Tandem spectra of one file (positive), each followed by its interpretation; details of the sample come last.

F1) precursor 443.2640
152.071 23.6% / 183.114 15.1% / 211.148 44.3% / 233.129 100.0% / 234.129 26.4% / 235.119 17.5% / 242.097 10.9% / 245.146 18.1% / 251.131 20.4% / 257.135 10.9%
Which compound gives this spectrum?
Tentatively Cyclo(proline-leucine), CC(C)CC1NC(=O)C2CCCN2C1=O or a related isomer (C11H18N2O2, [2M+Na]+). Another ion of the same compound would help confirm this. (p = 0.51). It comes off at 119 s.
Peak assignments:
m/z 245.146 C9H22N2NaO4+ (loss of C13H14N2)
m/z 234.129 C17H16N+
m/z 152.071 C8H10NO2+

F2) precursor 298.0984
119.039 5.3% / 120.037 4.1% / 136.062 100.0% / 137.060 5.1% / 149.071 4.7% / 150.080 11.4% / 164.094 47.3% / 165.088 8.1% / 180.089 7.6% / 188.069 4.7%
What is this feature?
Likely formula C11H15N5O3S ([M+H]+, ion C11H16N5O3S+). (p = 0.79). It comes off at 67 s.
Peak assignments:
m/z 180.089 C7H10N5O+ (loss of C4H6O2S)
m/z 164.094 C7H10N5+ (loss of C4H6O3S)
m/z 149.071 C8H9N2O+ (loss of C3H7N3O2S)
m/z 137.060 C8H9O2+ (loss of C3H7N5OS)
m/z 136.062 C5H6N5+ (loss of C6H10O3S)

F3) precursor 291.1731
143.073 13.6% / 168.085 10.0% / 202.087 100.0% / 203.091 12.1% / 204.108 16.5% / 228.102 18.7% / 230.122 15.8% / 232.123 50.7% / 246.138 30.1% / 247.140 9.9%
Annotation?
Tentative composition C16H23N2O3+. (p = 0.53). It comes off at 115 s.
Peak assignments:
m/z 228.102 C14H14NO2+ (loss of C2H9NO)
m/z 202.087 C12H12NO2+ (loss of C4H11NO)

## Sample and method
Organism listed for the study: Actinomyces
Instrument: micrOTOF-Q II
Title: Marine Actinos including LomC and Lym standards
Repository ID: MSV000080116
